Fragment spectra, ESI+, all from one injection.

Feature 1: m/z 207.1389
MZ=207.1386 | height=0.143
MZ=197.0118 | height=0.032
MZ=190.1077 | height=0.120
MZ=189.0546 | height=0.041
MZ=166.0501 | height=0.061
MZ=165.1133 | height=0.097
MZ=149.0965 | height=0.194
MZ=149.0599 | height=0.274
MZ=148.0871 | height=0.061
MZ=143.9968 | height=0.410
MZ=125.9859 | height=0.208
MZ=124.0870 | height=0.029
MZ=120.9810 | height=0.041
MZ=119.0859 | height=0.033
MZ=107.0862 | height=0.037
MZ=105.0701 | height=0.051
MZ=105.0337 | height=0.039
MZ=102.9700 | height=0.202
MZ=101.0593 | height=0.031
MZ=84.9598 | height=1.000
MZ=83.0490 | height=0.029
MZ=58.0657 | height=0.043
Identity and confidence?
Ion formula probably C13H19O2+. This scan alone may not settle the call. Much of the strong signal is not assigned to this ion. RT = 2.4 min

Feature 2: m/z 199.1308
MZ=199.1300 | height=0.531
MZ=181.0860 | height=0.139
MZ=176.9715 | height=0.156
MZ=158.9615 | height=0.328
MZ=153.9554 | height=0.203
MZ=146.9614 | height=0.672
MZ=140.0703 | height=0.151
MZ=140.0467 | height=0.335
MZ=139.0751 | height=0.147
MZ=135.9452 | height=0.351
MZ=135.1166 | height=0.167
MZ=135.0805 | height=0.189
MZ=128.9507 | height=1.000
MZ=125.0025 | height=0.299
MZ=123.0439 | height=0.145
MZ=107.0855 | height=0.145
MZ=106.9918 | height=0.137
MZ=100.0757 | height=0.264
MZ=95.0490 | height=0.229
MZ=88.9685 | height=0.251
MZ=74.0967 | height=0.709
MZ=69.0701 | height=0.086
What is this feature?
Low-mass fragments fit 135.1166 C10H15+, 74.0967 C4H12N+. No confident formula. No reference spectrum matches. RT = 2.4 min

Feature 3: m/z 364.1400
MZ=364.1392 | height=0.211 | ann=C18H22NO7+ precursor
MZ=286.1073 | height=0.022
MZ=250.1072 | height=0.022
MZ=222.1125 | height=0.036
MZ=218.1176 | height=0.079 | ann=C13H16NO2+
MZ=217.1068 | height=0.223
MZ=216.1021 | height=1.000 | ann=C13H14NO2+
MZ=204.1019 | height=0.034
MZ=189.1135 | height=0.024
MZ=188.1069 | height=0.069 | ann=C12H14NO+
MZ=176.1072 | height=0.039
MZ=160.1122 | height=0.034
Annotation?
Ion formula probably C18H22NO7+. This scan alone may not settle the call. Confidence 0.71. RT = 2.4 min

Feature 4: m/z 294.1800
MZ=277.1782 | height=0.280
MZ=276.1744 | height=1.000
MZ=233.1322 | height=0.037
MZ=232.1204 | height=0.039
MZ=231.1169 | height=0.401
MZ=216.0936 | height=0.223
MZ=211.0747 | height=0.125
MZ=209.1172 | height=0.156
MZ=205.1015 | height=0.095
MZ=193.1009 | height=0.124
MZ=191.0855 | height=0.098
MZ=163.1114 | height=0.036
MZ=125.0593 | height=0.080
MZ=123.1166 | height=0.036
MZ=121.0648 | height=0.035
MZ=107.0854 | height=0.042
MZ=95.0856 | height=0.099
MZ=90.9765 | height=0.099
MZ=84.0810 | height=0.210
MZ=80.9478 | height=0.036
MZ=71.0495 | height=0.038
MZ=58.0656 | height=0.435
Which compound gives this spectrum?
Low-mass fragments fit 95.0856 C7H11+, 84.0810 C5H10N+, 58.0656 C3H8N+. No confident formula. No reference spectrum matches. RT = 2.5 min

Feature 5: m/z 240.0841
MZ=240.0849 | height=0.171 | ann=C9H15NNaO5+ precursor
MZ=181.0859 | height=0.038
MZ=180.0629 | height=0.075 | ann=C7H11NNaO3+ loss of C2H4O2
MZ=173.1006 | height=0.112
MZ=172.0968 | height=1.000 | ann=C8H14NO3+ loss of CHNaO2
MZ=164.0785 | height=0.036
MZ=163.0754 | height=0.284
MZ=158.0815 | height=0.310 | ann=C7H12NO3+ loss of C2H3NaO2
MZ=135.0801 | height=0.028
MZ=123.0804 | height=0.028
MZ=109.0647 | height=0.031
MZ=107.0857 | height=0.037
MZ=105.0335 | height=0.325 | ann=C7H5O+
MZ=99.0441 | height=0.136 | ann=C5H7O2+
MZ=97.0646 | height=0.031
MZ=95.0858 | height=0.041 | ann=C7H11+
MZ=95.0491 | height=0.065 | ann=C6H7O+
MZ=89.0597 | height=0.082 | ann=C4H9O2+
MZ=88.0475 | height=0.033
MZ=87.0441 | height=0.771 | ann=C4H7O2+
MZ=71.0496 | height=0.034
MZ=59.0496 | height=0.180 | ann=C3H7O+
What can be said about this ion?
Ion C9H15NNaO5+, likely [M+Na]+ of C9H15NO5; structure open. This ion alone may not settle the call. Confidence 0.75. RT = 2.5 min

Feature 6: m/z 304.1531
MZ=304.1533 | height=0.773 | ann=C17H22NO4+ precursor
MZ=276.1230 | height=0.077 | ann=C15H18NO4+ loss of C2H4
MZ=270.1781 | height=0.056
MZ=258.1125 | height=0.426 | ann=C15H16NO3+ loss of C2H6O
MZ=231.0833 | height=0.067
MZ=230.0811 | height=1.000 | ann=C13H12NO3+ loss of C4H10O
MZ=213.1148 | height=0.278 | ann=C14H15NO+•
MZ=211.1475 | height=0.055 | ann=C16H19+ loss of CH3NO4
MZ=186.1128 | height=0.073 | ann=C9H16NO3+
MZ=137.0607 | height=0.075 | ann=C8H9O2+
MZ=127.0770 | height=0.058
MZ=101.0597 | height=0.104 | ann=C5H9O2+
MZ=94.8841 | height=0.049
MZ=91.9278 | height=0.051
MZ=90.9767 | height=0.210
MZ=89.0239 | height=0.081 | ann=C3H5O3+
MZ=87.0441 | height=0.059 | ann=C4H7O2+
MZ=81.0703 | height=0.053 | ann=C6H9+
MZ=80.9482 | height=0.071
MZ=75.0289 | height=0.060
MZ=64.0712 | height=0.043
Annotation?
Ion C17H22NO4+, likely [M+H]+ of C17H21NO4; structure open. Confidence 0.81. RT = 2.5 min

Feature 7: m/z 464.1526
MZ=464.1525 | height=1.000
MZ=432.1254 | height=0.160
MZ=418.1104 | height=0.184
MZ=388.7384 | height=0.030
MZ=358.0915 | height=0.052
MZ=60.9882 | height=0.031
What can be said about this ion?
Precursor loses CH4O to 432.1254, C2H6O to 418.1104. Tentative formulas, best first: C20H27NNaO10+ 0.17; C26H26NO5S+ 0.14. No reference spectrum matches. RT = 2.5 min

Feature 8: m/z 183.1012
MZ=183.1013 | height=0.162 | ann=C10H15O3+ precursor
MZ=165.0912 | height=0.273 | ann=C10H13O2+ loss of H2O
MZ=161.0991 | height=0.096
MZ=159.9689 | height=0.230
MZ=155.0700 | height=0.093 | ann=C8H11O3+ loss of C2H4
MZ=147.0808 | height=0.115 | ann=C10H11O+ loss of 2 H2O
MZ=141.9587 | height=0.172
MZ=137.0962 | height=0.280 | ann=C9H13O+ loss of CH2O2
MZ=131.9743 | height=0.425
MZ=125.0598 | height=0.329 | ann=C7H9O2+ loss of C3H6O
MZ=123.0803 | height=0.248 | ann=C8H11O+ loss of C2H4O2
MZ=123.0439 | height=0.250 | ann=C7H7O2+ loss of C3H8O
MZ=119.0854 | height=0.096 | ann=C9H11+ loss of CH2O2 + H2O
MZ=113.9637 | height=1.000
MZ=105.0336 | height=0.187 | ann=C7H5O+ loss of C3H10O2
MZ=99.0439 | height=0.164 | ann=C5H7O2+ loss of C5H8O
MZ=97.0647 | height=0.149 | ann=C6H9O+ loss of C4H6O2
MZ=95.0856 | height=0.163 | ann=C7H11+ loss of C3H4O3
MZ=95.0490 | height=0.243 | ann=C6H7O+ loss of C4H8O2
MZ=93.0700 | height=0.136 | ann=C7H9+ loss of C3H6O3
MZ=81.0698 | height=0.124 | ann=C6H9+
MZ=72.9373 | height=0.131
Identity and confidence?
Ion C10H15O3+, likely [M+H]+ of C10H14O3; structure open. Confidence 0.80. RT = 2.5 min

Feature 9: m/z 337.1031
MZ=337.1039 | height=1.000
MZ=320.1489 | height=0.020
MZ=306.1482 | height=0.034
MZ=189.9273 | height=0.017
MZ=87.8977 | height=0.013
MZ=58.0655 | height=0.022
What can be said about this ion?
Ion formula probably C18H18NaO5+. This scan alone may not settle the call. RT = 2.5 min

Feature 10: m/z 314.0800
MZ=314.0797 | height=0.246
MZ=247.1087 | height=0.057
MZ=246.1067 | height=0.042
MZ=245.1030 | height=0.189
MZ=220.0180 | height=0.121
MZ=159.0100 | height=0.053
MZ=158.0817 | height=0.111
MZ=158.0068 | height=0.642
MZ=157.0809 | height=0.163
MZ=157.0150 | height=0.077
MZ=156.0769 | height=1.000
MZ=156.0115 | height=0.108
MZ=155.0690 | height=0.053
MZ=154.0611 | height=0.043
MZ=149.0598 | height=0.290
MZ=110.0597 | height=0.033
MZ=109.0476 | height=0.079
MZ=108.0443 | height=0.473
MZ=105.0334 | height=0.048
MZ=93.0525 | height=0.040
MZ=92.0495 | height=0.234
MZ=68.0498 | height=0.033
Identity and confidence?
Low-mass fragments fit 158.0817 C7H12NO3+, 92.0495 C6H6N+. Tentative formulas, best first: C12H16N3O5S+ 0.45. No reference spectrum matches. RT = 2.5 min

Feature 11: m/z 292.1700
MZ=292.1694 | height=1.000 | ann=C20H22NO+ precursor
MZ=247.1110 | height=0.083 | ann=C18H15O+ loss of C2H7N
MZ=229.1021 | height=0.367 | ann=C18H13+ loss of C2H9NO
MZ=219.1174 | height=0.112 | ann=C17H15+ loss of C3H7NO
MZ=186.1131 | height=0.052
MZ=172.0970 | height=0.071
MZ=163.1107 | height=0.053 | ann=C11H15O+
MZ=123.0801 | height=0.073 | ann=C8H11O+
MZ=109.0648 | height=0.078 | ann=C7H9O+
MZ=107.0853 | height=0.067 | ann=C8H11+
MZ=95.0854 | height=0.049 | ann=C7H11+
MZ=91.0542 | height=0.184 | ann=C7H7+
MZ=90.9765 | height=0.079
MZ=87.0442 | height=0.193
MZ=84.0809 | height=0.471 | ann=C5H10N+
MZ=83.0491 | height=0.060 | ann=C5H7O+
MZ=81.0699 | height=0.060 | ann=C6H9+
MZ=58.0656 | height=0.192 | ann=C3H8N+
Identity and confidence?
Ion C20H22NO+, likely [M+H]+ of C20H21NO; structure open. Confidence 0.86. RT = 2.6 min

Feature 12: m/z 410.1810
MZ=410.1826 | height=0.110 | ann=C20H28NO8+ precursor
MZ=383.1881 | height=0.185
MZ=382.1860 | height=0.789 | ann=C19H28NO7+ loss of CO
MZ=378.1547 | height=0.352 | ann=C19H24NO7+ loss of CH4O
MZ=351.1639 | height=0.235
MZ=350.1599 | height=1.000 | ann=C18H24NO6+ loss of C2H4O2
MZ=346.1292 | height=0.242 | ann=C18H20NO6+ loss of C2H8O2
MZ=332.1128 | height=0.172 | ann=C17H18NO6+ loss of C3H10O2
MZ=318.1336 | height=0.175 | ann=C17H20NO5+ loss of C3H8O3
MZ=318.0964 | height=0.109
MZ=306.1329 | height=0.118 | ann=C16H20NO5+
MZ=304.1174 | height=0.266 | ann=C16H18NO5+
MZ=300.0859 | height=0.389 | ann=C13H16O8+•
MZ=274.1437 | height=0.126 | ann=C16H20NO3+
MZ=272.0909 | height=0.181 | ann=C12H16O7+•
MZ=256.0965 | height=0.235
MZ=237.1360 | height=0.327 | ann=C13H19NO3+•
MZ=228.1020 | height=0.282 | ann=C14H14NO2+
MZ=222.1132 | height=0.145 | ann=C12H16NO3+
MZ=219.1251 | height=0.188 | ann=C13H17NO2+•
MZ=204.1019 | height=0.582 | ann=C12H14NO2+
MZ=178.0862 | height=0.385 | ann=C10H12NO2+
Which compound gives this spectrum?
Ion C20H28NO8+, likely [M+H]+ of C20H27NO8; structure open. Confidence 0.84. RT = 2.6 min

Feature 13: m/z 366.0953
MZ=366.0954 | height=1.000 | ann=C18H17NNaO6+ precursor
MZ=243.1017 | height=0.012 | ann=C15H15O3+
MZ=231.9201 | height=0.009
MZ=133.1013 | height=0.008 | ann=C10H13+
MZ=127.0753 | height=0.012 | ann=C7H11O2+
MZ=99.0438 | height=0.010 | ann=C5H7O2+
MZ=90.9766 | height=0.016
MZ=70.9549 | height=0.007
MZ=59.0537 | height=0.007
MZ=59.0497 | height=0.009 | ann=C3H7O+
Identity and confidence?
Ion formula probably C18H17NNaO6+. This ion alone may not settle the call. Confidence 0.69. RT = 2.6 min

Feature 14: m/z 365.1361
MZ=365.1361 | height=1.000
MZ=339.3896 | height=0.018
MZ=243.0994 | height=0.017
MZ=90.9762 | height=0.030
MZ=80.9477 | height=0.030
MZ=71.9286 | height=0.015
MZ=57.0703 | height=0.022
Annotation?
Ion formula probably C20H22NaO5+. This ion alone may not settle the call. RT = 2.6 min

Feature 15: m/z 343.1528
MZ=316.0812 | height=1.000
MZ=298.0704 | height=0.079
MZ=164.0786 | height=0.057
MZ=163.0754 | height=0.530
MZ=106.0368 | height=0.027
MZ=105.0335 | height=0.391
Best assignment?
Ion formula probably C20H23O5+. Much of the strong signal is not assigned to this ion. RT = 2.6 min

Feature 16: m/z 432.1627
MZ=432.1633 | height=0.210 | ann=C20H27NNaO8+ precursor
MZ=401.1391 | height=0.260
MZ=400.1367 | height=1.000 | ann=C19H23NNaO7+ loss of CH4O
MZ=354.1302 | height=0.076 | ann=C18H21NNaO5+ loss of C2H6O3
MZ=338.1355 | height=0.076 | ann=C18H21NNaO4+ loss of C2H6O4
MZ=332.1501 | height=0.056 | ann=C18H22NO5+
MZ=327.1068 | height=0.077
MZ=309.0970 | height=0.064 | ann=C15H17O7+
MZ=258.1108 | height=0.055
MZ=249.0368 | height=0.079 | ann=C10H10NaO6+
MZ=236.1281 | height=0.166 | ann=C13H18NO3+
MZ=232.0966 | height=0.050 | ann=C13H14NO3+
MZ=226.0840 | height=0.043 | ann=C12H13NNaO2+
MZ=222.1125 | height=0.157 | ann=C12H16NO3+
MZ=220.1339 | height=0.039
MZ=218.1178 | height=0.070 | ann=C13H16NO2+
MZ=214.0840 | height=0.040 | ann=C11H13NNaO2+
MZ=205.1069 | height=0.046
MZ=204.1019 | height=0.373 | ann=C12H14NO2+
MZ=188.1072 | height=0.098 | ann=C12H14NO+
MZ=164.1071 | height=0.056 | ann=C10H14NO+
MZ=160.1123 | height=0.054 | ann=C11H14N+
Best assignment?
Ion formula probably C20H27NNaO8+. This ion alone may not settle the call. Confidence 0.78. RT = 2.6 min

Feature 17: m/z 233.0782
MZ=233.0783 | height=1.000 | ann=C11H14NaO4+ precursor
MZ=226.2259 | height=0.016
MZ=216.1024 | height=0.016
MZ=210.9502 | height=0.027
MZ=188.0916 | height=0.021
MZ=173.1001 | height=0.023
MZ=172.0970 | height=0.330
MZ=158.0808 | height=0.068
MZ=151.0749 | height=0.019
MZ=139.0754 | height=0.017
MZ=130.0862 | height=0.020
MZ=123.0804 | height=0.017
MZ=111.1169 | height=0.017
MZ=101.0599 | height=0.056 | ann=C5H9O2+
MZ=88.0474 | height=0.029
MZ=88.0217 | height=0.020
MZ=87.0441 | height=0.770 | ann=C4H7O2+
MZ=84.9600 | height=0.023
MZ=73.0286 | height=0.098 | ann=C3H5O2+
What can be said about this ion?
Ion C11H14NaO4+, likely [M+Na]+ of C11H14O4; structure open. This scan alone may not settle the call. Confidence 0.75. RT = 2.6 min.
Possible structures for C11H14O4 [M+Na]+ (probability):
- COc1ccc(CCC(=O)O)cc1OC (0.12)
- other (0.88)

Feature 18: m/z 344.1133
MZ=317.0848 | height=0.178
MZ=316.0813 | height=1.000 | ann=C16H14NO6+ loss of C2H4
MZ=298.0701 | height=0.078 | ann=C16H12NO5+ loss of C2H6O
MZ=164.0789 | height=0.076
MZ=163.0754 | height=0.582 | ann=C10H11O2+
MZ=106.0367 | height=0.029
MZ=105.0336 | height=0.408 | ann=C7H5O+
Best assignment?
Ion C18H18NO6+, likely [M+H]+ of C18H17NO6; structure open. This scan alone may not settle the call. Confidence 0.72. RT = 2.6 min

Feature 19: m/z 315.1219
MZ=150.0631 | height=0.106
MZ=149.0598 | height=1.000 | ann=C9H9O2+
MZ=105.0334 | height=0.172 | ann=C7H5O+ benzoyl
Best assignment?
Likely Diethylene glycol dibenzoate, O=C(OCCOCCOC(=O)c1ccccc1)c1ccccc1 (C18H18O5, [M+H]+). Confidence 0.84. RT = 2.6 min.
Possible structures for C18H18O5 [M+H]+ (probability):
- Diethylene glycol dibenzoate, O=C(OCCOCCOC(=O)c1ccccc1)c1ccccc1 (0.84)
- other (0.16)

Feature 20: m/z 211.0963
MZ=166.1588 | height=0.050
MZ=150.0629 | height=0.147
MZ=149.1328 | height=0.032
MZ=149.0597 | height=1.000 | ann=C9H9O2+ loss of C2H6O2
MZ=135.0799 | height=0.031
MZ=109.0648 | height=0.033
MZ=107.0854 | height=0.034
MZ=106.0367 | height=0.047
MZ=105.0335 | height=0.639 | ann=C7H5O+
MZ=99.0440 | height=0.058 | ann=C5H7O2+
MZ=95.0855 | height=0.033
MZ=93.0698 | height=0.038
MZ=83.0854 | height=0.032
MZ=81.0700 | height=0.037
MZ=80.9480 | height=0.106
MZ=67.0545 | height=0.034
Which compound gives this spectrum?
Tentatively 2-(2-Hydroxyethoxy)ethyl benzoate, O=C(OCCOCCO)c1ccccc1 or a related isomer (C11H14O4, [M+H]+). Class: Benzene and substituted derivatives. Confidence 0.52. RT = 2.6 min.
Possible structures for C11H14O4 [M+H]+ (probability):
- 2-(2-Hydroxyethoxy)ethyl benzoate, O=C(OCCOCCO)c1ccccc1 (0.43)
- other (0.57)

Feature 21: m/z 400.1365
MZ=400.1368 | height=0.248 | ann=C19H23NNaO7+ precursor
MZ=240.0982 | height=0.075 | ann=C13H15NNaO2+
MZ=239.0914 | height=0.215 | ann=C12H15O5+
MZ=238.0837 | height=0.104 | ann=C13H13NNaO2+
MZ=226.0839 | height=0.069 | ann=C12H13NNaO2+
MZ=217.1057 | height=0.133
MZ=216.1021 | height=1.000 | ann=C13H14NO2+
MZ=204.1020 | height=0.031
MZ=188.1072 | height=0.087 | ann=C12H14NO+
MZ=186.0451 | height=0.022
MZ=185.0420 | height=0.429 | ann=C6H10NaO5+
MZ=153.0155 | height=0.033
MZ=139.0002 | height=0.021
Best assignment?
Ion C19H23NNaO7+, likely [M+Na]+ of C19H23NO7; structure open. Confidence 0.85. RT = 2.7 min

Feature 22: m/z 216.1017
MZ=216.1021 | height=1.000 | ann=C13H14NO2+ precursor
MZ=189.1104 | height=0.032
MZ=188.1070 | height=0.278 | ann=C12H14NO+ loss of CO
MZ=176.9384 | height=0.017
MZ=172.1117 | height=0.018 | ann=C12H14N+ loss of CO2
MZ=157.0264 | height=0.015
MZ=151.0757 | height=0.039 | ann=C9H11O2+ loss of C4H3N
MZ=125.0961 | height=0.007
MZ=123.0803 | height=0.035 | ann=C8H11O+ loss of C5H3NO
MZ=111.0807 | height=0.006
MZ=109.0649 | height=0.007
MZ=107.0855 | height=0.008
MZ=105.0698 | height=0.008
MZ=99.0438 | height=0.006
MZ=97.1012 | height=0.008
MZ=97.0651 | height=0.007
MZ=95.0855 | height=0.020 | ann=C7H11+
MZ=90.9765 | height=0.019
MZ=84.9596 | height=0.018
MZ=81.0701 | height=0.007
MZ=80.9480 | height=0.067
MZ=55.0547 | height=0.006
Which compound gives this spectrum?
Ion C13H14NO2+, likely [M+H]+ of C13H13NO2; structure open. Confidence 0.75. RT = 2.7 min

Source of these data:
Organism or sample type: Homo sapiens
Mass spectrometer: Q Exactive
Method: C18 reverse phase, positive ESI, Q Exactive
Extract: ethanol-water (9:1)
Run type: standard
Tags: SEED, untargeted metabolomics, fecal
